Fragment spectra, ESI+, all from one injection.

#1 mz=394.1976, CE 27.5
{"peaks": [[70.066,6,"C4H8N+"],[72.082,9,"C4H10N+"],[84.045,4],[84.081,5,"C5H10N+"],[86.097,59,"C5H12N+"],[103.055,3],[120.081,100,"C8H10N+"],[136.076,9,"C8H10NO+"],[233.165,33,"C14H21N2O+ loss of C5H7NO5"],[249.159,4],[261.160,6,"C15H21N2O2+ loss of C4H7NO4"],[281.113,9,"C13H17N2O5+ loss of C6H11NO"]]}
What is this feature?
Tentatively Ile-Phe-Asp, CCC(C)C(N)C(=O)NC(Cc1ccccc1)C(=O)NC(CC(=O)O)C(=O)O or a related isomer (C19H27N3O6, [M+H]+). Class: Carboxylic acids and derivatives.
Ranked candidates for C19H27N3O6 [M+H]+: Ile-Phe-Asp, CCC(C)C(N)C(=O)NC(Cc1ccccc1)C(=O)NC(CC(=O)O)C(=O)O (0.51); Leu-Phe-Asp, CC(C)CC(N)C(=O)NC(Cc1ccccc1)C(=O)NC(CC(=O)O)C(=O)O (0.09); none of these (0.40)

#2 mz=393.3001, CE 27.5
{"peaks": [[55.055,79,"C4H7+"],[57.071,39,"C4H9+"],[67.055,41,"C5H7+"],[69.071,18,"C5H9+"],[71.050,29,"C4H7O+"],[71.086,26,"C5H11+"],[79.055,21,"C6H7+"],[81.071,49,"C6H9+"],[83.086,52,"C6H11+"],[85.102,11,"C6H13+"],[91.055,19,"C7H7+"],[93.071,14,"C7H9+"],[95.086,35,"C7H11+"],[98.985,64],[105.070,19,"C8H9+"],[107.086,10,"C8H11+"],[109.102,14,"C8H13+"],[119.086,13,"C9H11+"],[147.117,12,"C11H15+"],[155.010,100],[275.201,22,"C18H27O2+ loss of C6H14O2"],[293.211,21,"C18H29O3+ loss of C6H12O"]]}
Which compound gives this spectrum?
Ion formula C24H41O4+; adduct and structure open.

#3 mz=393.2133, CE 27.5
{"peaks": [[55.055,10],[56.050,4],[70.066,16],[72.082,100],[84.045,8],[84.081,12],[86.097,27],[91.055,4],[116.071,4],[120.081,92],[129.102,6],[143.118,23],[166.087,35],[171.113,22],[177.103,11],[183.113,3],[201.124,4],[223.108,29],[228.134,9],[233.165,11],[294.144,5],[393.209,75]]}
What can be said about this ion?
Ranked ion formulas (unconfirmed): C19H29N4O5+ 0.15. Fragments with one fitting formula: 143.118 C7H15N2O+, 129.102 C6H13N2O+, 120.081 C8H10N+, 86.097 C5H12N+, 84.081 C5H10N+, 84.045 C4H6NO+. Possible markers: 120.081 (phenylalanine immonium), 86.097 (leucine or isoleucine immonium).

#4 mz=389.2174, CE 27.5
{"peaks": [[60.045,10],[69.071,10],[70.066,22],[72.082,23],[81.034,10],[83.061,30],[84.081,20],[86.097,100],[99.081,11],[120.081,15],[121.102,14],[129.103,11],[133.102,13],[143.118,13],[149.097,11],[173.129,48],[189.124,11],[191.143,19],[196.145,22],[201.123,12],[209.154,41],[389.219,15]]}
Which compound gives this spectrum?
Mass differences fit C6H12O6 to 209.154. Fragments with one fitting formula: 173.129 C8H17N2O2+, 149.097 C10H13O+, 143.118 C7H15N2O+, 133.102 C10H13+, 129.103 C6H13N2O+, 121.102 C9H13+, 120.081 C8H10N+, 99.081 C6H11O+, 86.097 C5H12N+, 84.081 C5H10N+, 81.034 C5H5O+. Possible markers: 86.097 (leucine or isoleucine immonium), 84.081 (lysine or pipecolate immonium).

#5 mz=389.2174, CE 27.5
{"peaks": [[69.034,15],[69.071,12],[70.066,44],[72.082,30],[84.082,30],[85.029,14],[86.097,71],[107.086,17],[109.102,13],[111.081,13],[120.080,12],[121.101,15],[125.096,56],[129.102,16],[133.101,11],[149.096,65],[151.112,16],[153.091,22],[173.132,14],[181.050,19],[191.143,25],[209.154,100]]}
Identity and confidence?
Mass differences fit C6H12O6 to 209.154. Fragments with one fitting formula: 151.112 C10H15O+, 149.096 C10H13O+, 133.101 C10H13+, 129.102 C6H13N2O+, 125.096 C8H13O+, 121.101 C9H13+, 111.081 C7H11O+, 109.102 C8H13+, 107.086 C8H11+, 86.097 C5H12N+, 85.029 C4H5O2+, 72.082 C4H10N+, 69.071 C5H9+. Possible markers: 86.097 (leucine or isoleucine immonium).

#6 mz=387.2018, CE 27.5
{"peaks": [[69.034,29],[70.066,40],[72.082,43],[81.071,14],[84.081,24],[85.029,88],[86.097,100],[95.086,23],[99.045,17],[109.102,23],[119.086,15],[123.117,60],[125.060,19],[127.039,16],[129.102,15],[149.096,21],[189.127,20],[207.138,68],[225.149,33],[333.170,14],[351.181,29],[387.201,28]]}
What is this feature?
Mass differences fit 2 H2O to 351.181, 3 H2O to 333.170, C6H10O5 to 225.149, C6H12O6 to 207.138. Fragments with one fitting formula: 129.102 C6H13N2O+, 127.039 C6H7O3+, 125.060 C7H9O2+, 123.117 C9H15+, 119.086 C9H11+, 109.102 C8H13+, 99.045 C5H7O2+, 95.086 C7H11+, 86.097 C5H12N+, 85.029 C4H5O2+, 84.081 C5H10N+, 81.071 C6H9+. Possible markers: 86.097 (leucine or isoleucine immonium), 84.081 (lysine or pipecolate immonium).

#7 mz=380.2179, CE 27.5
{"peaks": [[55.055,8,"C4H7+"],[70.066,6,"C4H8N+"],[72.082,100,"C4H10N+"],[84.082,4,"C5H10N+"],[86.097,3],[120.081,34,"C8H10N+"],[136.076,5,"C8H10NO+"],[171.149,30,"C9H19N2O+"],[182.081,5,"C9H12NO3+ loss of C10H18N2O2"],[199.144,14,"C10H19N2O2+ loss of C9H11NO3"],[219.150,9,"C13H19N2O+ loss of C6H11NO4"],[281.114,3]]}
What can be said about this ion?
Tentatively Val-Val-Tyr, CC(C)C(N)C(=O)NC(C(=O)NC(Cc1ccc(O)cc1)C(=O)O)C(C)C or a related isomer (C19H29N3O5, [M+H]+).
Ranked candidates for C19H29N3O5 [M+H]+: Val-Val-Tyr, CC(C)C(N)C(=O)NC(C(=O)NC(Cc1ccc(O)cc1)C(=O)O)C(C)C (0.70); none of these (0.30)

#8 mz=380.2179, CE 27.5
{"peaks": [[56.050,12,"C3H6N+"],[58.066,7,"C3H8N+"],[70.066,4,"C4H8N+"],[74.061,24,"C3H8NO+"],[84.045,10,"C4H6NO+"],[86.097,19,"C5H12N+"],[91.055,5,"C7H7+"],[101.071,24,"C4H9N2O+"],[103.055,3],[119.073,4],[120.081,96,"C8H10N+"],[130.065,4],[132.081,5,"C9H10N+"],[158.097,15,"C11H12N+"],[176.107,16,"C11H14NO+"],[177.102,5,"C10H13N2O+"],[187.144,26,"C9H19N2O2+ loss of C10H11NO3"],[215.138,6],[221.129,100,"C12H17N2O2+ loss of C7H13NO3"],[249.123,18,"C13H17N2O3+ loss of C6H13NO2"],[279.171,9,"C15H23N2O3+ loss of C4H7NO2"]]}
What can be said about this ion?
Ion C19H30N3O5+, likely [M+H]+ of C19H29N3O5; structure open. Class: Polypeptides.
Ranked candidates for C19H29N3O5 [M+H]+: Thr-Phe-Ile, CCC(C)C(NC(=O)C(Cc1ccccc1)NC(=O)C(N)C(C)O)C(=O)O (0.16); Thr-Phe-Leu, CC(C)CC(NC(=O)C(Cc1ccccc1)NC(=O)C(N)C(C)O)C(=O)O (0.05); none of these (0.79)

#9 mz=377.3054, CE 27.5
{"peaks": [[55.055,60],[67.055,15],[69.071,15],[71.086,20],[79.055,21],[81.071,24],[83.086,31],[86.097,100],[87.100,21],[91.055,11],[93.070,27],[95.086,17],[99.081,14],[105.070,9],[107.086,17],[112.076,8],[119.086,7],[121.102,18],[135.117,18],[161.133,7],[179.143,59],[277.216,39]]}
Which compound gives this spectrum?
Fragments with one fitting formula: 161.133 C12H17+, 135.117 C10H15+, 121.102 C9H13+, 119.086 C9H11+, 112.076 C6H10NO+, 107.086 C8H11+, 105.070 C8H9+, 99.081 C6H11O+, 95.086 C7H11+, 93.070 C7H9+, 91.055 C7H7+, 86.097 C5H12N+, 83.086 C6H11+, 79.055 C6H7+. Possible markers: 86.097 (leucine or isoleucine immonium).

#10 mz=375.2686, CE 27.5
{"peaks": [[55.055,19,"C4H7+"],[67.055,25,"C5H7+"],[79.055,33,"C6H7+"],[81.071,49,"C6H9+"],[91.055,56,"C7H7+"],[93.071,77,"C7H9+"],[95.050,37,"C6H7O+"],[95.086,38,"C7H11+"],[105.070,100,"C8H9+"],[107.086,34,"C8H11+"],[109.102,19,"C8H13+"],[117.070,22,"C9H9+"],[119.086,77,"C9H11+"],[121.101,64,"C9H13+"],[131.086,41,"C10H11+"],[133.101,45,"C10H13+"],[142.078,20,"C11H10+•"],[143.086,31,"C11H11+"],[145.101,56,"C11H13+"],[157.102,39,"C12H13+"],[159.117,27,"C12H15+"],[375.268,37,"C27H35O+ precursor"]]}
Annotation?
Best ion formula, uncertain: C27H35O+.
Ranked candidates: 3-hydroxy-10'-apo-alpha-carotenal, CC(C=CC=O)=CC=CC=C(C)C=CC=C(C)C=CC1C(C)=CC(O)CC1(C)C as [M+H-H2O]+ (0.13); CC(C=CC=O)=CC=CC=C(C)C=CC=C(C)C=CC1C(C)=CC=CC1(C)C as [M+H]+ (in silico) (0.09); none of these (0.78)

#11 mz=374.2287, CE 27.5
{"peaks": [[69.071,5,"C5H9+"],[70.066,4],[72.082,4],[84.045,4],[84.081,6,"C5H10N+"],[86.097,100,"C5H12N+"],[148.061,7,"C5H10NO4+"],[199.181,30,"C11H23N2O+ loss of C6H9NO5"],[227.175,12,"C12H23N2O2+ loss of C5H9NO4"],[261.145,9,"C11H21N2O5+ loss of C6H11NO"]]}
What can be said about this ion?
Tentatively Ile-Ile-Glu, CCC(C)C(N)C(=O)NC(C(=O)NC(CCC(=O)O)C(=O)O)C(C)CC or a related isomer (C17H31N3O6, [M+H]+).
Ranked candidates for C17H31N3O6 [M+H]+: Ile-Ile-Glu, CCC(C)C(N)C(=O)NC(C(=O)NC(CCC(=O)O)C(=O)O)C(C)CC (0.17); Leu-Leu-Glu, CC(C)CC(N)C(=O)NC(CC(C)C)C(=O)NC(CCC(=O)O)C(=O)O (0.10); Ile-Leu-Glu, CCC(C)C(N)C(=O)NC(CC(C)C)C(=O)NC(CCC(=O)O)C(=O)O (0.07); Leu-Ile-Glu, CCC(C)C(NC(=O)C(N)CC(C)C)C(=O)NC(CCC(=O)O)C(=O)O (0.05); none of these (0.61)

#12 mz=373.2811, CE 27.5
{"peaks": [[55.055,4],[56.050,5,"C3H6N+"],[69.071,4],[70.066,11,"C4H8N+"],[72.082,38,"C4H10N+"],[84.045,4,"C4H6NO+"],[84.081,100,"C5H10N+"],[86.097,65,"C5H12N+"],[101.108,5,"C5H13N2+"],[129.102,77,"C6H13N2O+"],[143.118,5,"C7H15N2O+"],[157.134,5,"C8H17N2O+"],[171.113,4],[185.129,8,"C9H17N2O2+ loss of C9H20N2O2"],[189.124,7,"C8H17N2O3+ loss of C10H20N2O"],[197.165,8,"C11H21N2O+ loss of C7H16N2O3"],[203.139,4,"C9H19N2O3+ loss of C9H18N2O"],[242.186,7,"C12H24N3O2+ loss of C6H13NO2"],[373.282,15,"C18H37N4O4+ precursor"]]}
Which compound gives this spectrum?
Tentatively Lys-Ile-Leu, CCC(C)C(NC(=O)C(N)CCCCN)C(=O)NC(CC(C)C)C(=O)O or a related isomer (C18H36N4O4, [M+H]+). Class: Polypeptides.

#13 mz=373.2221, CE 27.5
{"peaks": [[67.055,14,"C5H7+"],[69.071,15,"C5H9+"],[71.050,10,"C4H7O+"],[81.071,20,"C6H9+"],[83.050,8,"C5H7O+"],[85.029,10,"C4H5O2+"],[93.071,10,"C7H9+"],[95.086,30,"C7H11+"],[107.086,19,"C8H11+"],[109.065,12,"C7H9O+"],[109.102,95,"C8H13+"],[119.086,35,"C9H11+"],[121.101,9,"C9H13+"],[123.081,14,"C8H11O+"],[133.102,18,"C10H13+"],[135.117,100,"C10H15+"],[137.097,16,"C9H13O+"],[151.112,10,"C10H15O+"],[151.148,10,"C11H19+"],[175.148,49,"C13H19+ loss of C6H14O7"],[193.159,64,"C13H21O+ loss of C6H12O6"],[211.169,49,"C13H23O2+ loss of C6H10O5"]]}
Which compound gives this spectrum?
Ion C19H33O7+, likely [M+H]+ of C19H32O7; structure open. Class: Fatty Acyls.
Ranked candidates for C19H32O7 [M+H]+: CC1=CC(=O)CC(C)(C)C1CCC(C)OC1OC(CO)C(O)C(O)C1O (0.12); none of these (0.88)

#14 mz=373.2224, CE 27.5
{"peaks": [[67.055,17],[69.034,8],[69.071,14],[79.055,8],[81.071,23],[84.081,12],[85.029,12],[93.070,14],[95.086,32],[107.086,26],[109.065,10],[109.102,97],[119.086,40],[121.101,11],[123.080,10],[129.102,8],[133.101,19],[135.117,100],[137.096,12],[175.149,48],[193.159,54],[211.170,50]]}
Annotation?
Mass differences fit C6H10O5 to 211.170, C6H12O6 to 193.159. Fragments with one fitting formula: 137.096 C9H13O+, 135.117 C10H15+, 133.101 C10H13+, 129.102 C6H13N2O+, 123.080 C8H11O+, 121.101 C9H13+, 119.086 C9H11+, 109.102 C8H13+, 109.065 C7H9O+, 107.086 C8H11+, 95.086 C7H11+, 93.070 C7H9+, 85.029 C4H5O2+, 84.081 C5H10N+, 81.071 C6H9+, 79.055 C6H7+, 67.055 C5H7+.

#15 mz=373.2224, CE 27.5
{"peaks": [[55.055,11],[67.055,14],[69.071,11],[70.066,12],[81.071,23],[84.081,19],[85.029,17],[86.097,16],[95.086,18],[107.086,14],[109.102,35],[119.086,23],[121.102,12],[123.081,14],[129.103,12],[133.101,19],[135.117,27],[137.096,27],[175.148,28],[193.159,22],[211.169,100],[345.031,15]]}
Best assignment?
Mass differences fit C6H10O5 to 211.169, C6H12O6 to 193.159. Fragments with one fitting formula: 135.117 C10H15+, 133.101 C10H13+, 129.103 C6H13N2O+, 123.081 C8H11O+, 121.102 C9H13+, 119.086 C9H11+, 109.102 C8H13+, 107.086 C8H11+, 95.086 C7H11+, 86.097 C5H12N+, 85.029 C4H5O2+, 84.081 C5H10N+, 70.066 C4H8N+, 69.071 C5H9+. Possible markers: 86.097 (leucine or isoleucine immonium), 84.081 (lysine or pipecolate immonium).

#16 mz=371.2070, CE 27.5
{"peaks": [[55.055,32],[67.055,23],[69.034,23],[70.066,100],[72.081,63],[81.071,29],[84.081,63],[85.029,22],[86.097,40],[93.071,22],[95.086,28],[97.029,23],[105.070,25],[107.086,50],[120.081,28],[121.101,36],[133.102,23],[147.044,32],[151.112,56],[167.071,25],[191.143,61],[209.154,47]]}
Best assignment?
Mass differences fit C6H10O5 to 209.154, C6H12O6 to 191.143. Fragments with one fitting formula: 151.112 C10H15O+, 133.102 C10H13+, 121.101 C9H13+, 120.081 C8H10N+, 107.086 C8H11+, 105.070 C8H9+, 97.029 C5H5O2+, 95.086 C7H11+, 93.071 C7H9+, 86.097 C5H12N+, 85.029 C4H5O2+, 84.081 C5H10N+, 72.081 C4H10N+. Possible markers: 120.081 (phenylalanine immonium), 86.097 (leucine or isoleucine immonium), 84.081 (lysine or pipecolate immonium).

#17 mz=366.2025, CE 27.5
{"peaks": [[60.045,21,"C2H6NO+"],[86.097,71,"C5H12N+"],[87.056,17,"C3H7N2O+"],[97.065,3],[120.081,31,"C8H10N+"],[128.107,8,"C7H14NO+"],[166.087,14,"C9H12NO2+"],[173.129,100,"C8H17N2O2+ loss of C10H11NO3"],[201.124,23,"C9H17N2O3+ loss of C9H11NO2"],[207.113,6,"C11H15N2O2+ loss of C7H13NO3"],[216.074,4],[260.100,7],[278.110,3]]}
Which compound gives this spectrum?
Tentatively Ser-Leu-Phe, CC(C)CC(NC(=O)C(N)CO)C(=O)NC(Cc1ccccc1)C(=O)O or a related isomer (C18H27N3O5, [M+H]+). Class: Polypeptides.
Ranked candidates for C18H27N3O5 [M+H]+: Ser-Leu-Phe, CC(C)CC(NC(=O)C(N)CO)C(=O)NC(Cc1ccccc1)C(=O)O (0.26); Ser-Ile-Phe, CCC(C)C(NC(=O)C(N)CO)C(=O)NC(Cc1ccccc1)C(=O)O (0.07); none of these (0.67)

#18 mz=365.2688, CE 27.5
{"peaks": [[55.055,15,"C4H7+"],[57.071,95,"C4H9+"],[67.055,20,"C5H7+"],[69.071,44,"C5H9+"],[79.055,19,"C6H7+"],[81.071,25,"C6H9+"],[83.086,13,"C6H11+"],[85.065,69,"C5H9O+"],[93.070,29,"C7H9+"],[95.086,23,"C7H11+"],[97.065,18,"C6H9O+"],[107.086,23,"C8H11+"],[109.065,28,"C7H9O+"],[135.081,32,"C9H11O+"],[135.117,33,"C10H15+"],[153.127,20,"C10H17O+"],[165.128,12,"C11H17O+"],[184.074,14,"C9H12O4+•"],[209.914,13],[217.143,16,"C11H21O4+ loss of C11H16"],[263.201,69,"C17H27O2+ loss of C5H10O2"],[347.259,100,"C22H35O3+ loss of H2O"]]}
What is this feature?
Ion C22H37O4+, likely [M+H]+ of C22H36O4; structure open.

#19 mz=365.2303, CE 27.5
{"peaks": [[55.055,1,"C4H7+"],[59.050,1,"C3H7O+"],[67.055,2,"C5H7+"],[72.081,1],[79.055,2,"C6H7+"],[81.071,2,"C6H9+"],[91.055,1,"C7H7+"],[93.071,3,"C7H9+"],[95.050,1,"C6H7O+"],[95.086,2,"C7H11+"],[97.102,1,"C7H13+"],[105.070,2,"C8H9+"],[107.086,1,"C8H11+"],[119.086,1,"C9H11+"],[131.086,1,"C10H11+"],[145.101,1,"C11H13+"],[147.080,1,"C10H11O+"],[157.102,1,"C12H13+"],[195.051,1],[285.155,1],[291.194,1,"C16H28NaO3+ loss of C3H6O2"],[365.230,100,"C19H34NaO5+ precursor"]]}
Annotation?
Best ion formula, uncertain: C19H34NaO5+.

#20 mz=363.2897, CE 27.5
{"peaks": [[55.055,7,"C4H7+"],[67.055,9,"C5H7+"],[69.071,11,"C5H9+"],[79.055,6,"C6H7+"],[81.071,16,"C6H9+"],[89.060,9],[93.071,11,"C7H9+"],[95.050,6,"C6H7O+"],[95.086,14,"C7H11+"],[105.070,11,"C8H9+"],[107.086,10,"C8H11+"],[109.065,11,"C7H9O+"],[109.102,7,"C8H13+"],[119.086,10,"C9H11+"],[121.102,8,"C9H13+"],[123.081,56,"C8H11O+"],[133.102,8,"C10H13+"],[135.081,6,"C9H11O+"],[179.143,16,"C12H19O+ loss of C11H20O2"],[307.227,9,"C19H31O3+ loss of C4H8"],[331.264,6,"C22H35O2+ loss of CH4O"],[363.290,100,"C23H39O3+ precursor"]]}
What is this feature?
Tentatively methyl 11-(3,4-dimethyl-5-pentylfuran-2-yl)undec-10-enoate, CCCCCc1oc(C=CCCCCCCCCC(=O)OC)c(C)c1C or a related isomer (C23H38O3, [M+H]+).
Ranked candidates for C23H38O3 [M+H]+: methyl 11-(3,4-dimethyl-5-pentylfuran-2-yl)undec-10-enoate, CCCCCc1oc(C=CCCCCCCCCC(=O)OC)c(C)c1C (0.53); none of these (0.47)

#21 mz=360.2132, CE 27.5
{"peaks": [[55.055,11,"C4H7+"],[70.066,9,"C4H8N+"],[72.082,100,"C4H10N+"],[84.045,19,"C4H6NO+"],[84.081,4],[86.097,24,"C5H12N+"],[102.055,15,"C4H8NO2+"],[116.071,3],[132.102,10,"C6H14NO2+"],[197.129,8,"C10H17N2O2+ loss of C6H13NO4"],[201.124,39,"C9H17N2O3+ loss of C7H13NO3"],[229.119,31,"C10H17N2O4+ loss of C6H13NO2"],[243.134,14,"C11H19N2O4+ loss of C5H11NO2"],[261.145,3]]}
Best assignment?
Ion C16H30N3O6+, likely [M+H]+ of C16H29N3O6; structure open.
Ranked candidates for C16H29N3O6 [M+H]+: Val-Glu-Ile, CCC(C)C(NC(=O)C(CCC(=O)O)NC(=O)C(N)C(C)C)C(=O)O (0.07); Glu-Val-Ile, CCC(C)C(NC(=O)C(NC(=O)C(N)CCC(=O)O)C(C)C)C(=O)O (0.03); none of these (0.90)

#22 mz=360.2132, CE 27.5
{"peaks": [[73.029,5,"C3H5O2+"],[86.097,87,"C5H12N+"],[88.040,10,"C3H6NO2+"],[96.081,3],[98.024,4,"C4H4NO2+"],[100.040,4,"C4H6NO2+"],[132.102,6,"C6H14NO2+"],[138.092,6,"C8H12NO+"],[141.102,12,"C7H13N2O+"],[156.102,13,"C8H14NO2+"],[183.113,8,"C9H15N2O2+ loss of C7H15NO4"],[184.097,3],[201.124,100,"C9H17N2O3+ loss of C7H13NO3"],[229.119,18,"C10H17N2O4+ loss of C6H13NO2"]]}
Which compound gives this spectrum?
Tentatively Asp-Leu-Ile, CCC(C)C(NC(=O)C(CC(C)C)NC(=O)C(N)CC(=O)O)C(=O)O or a related isomer (C16H29N3O6, [M+H]+). Class: Polypeptides.

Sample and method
Organism listed for the study: Lycium chinense
MS platform: Q Exactive
Dataset: Reference metabolome of Lycium chinense, several tissues, redundant spectra removed
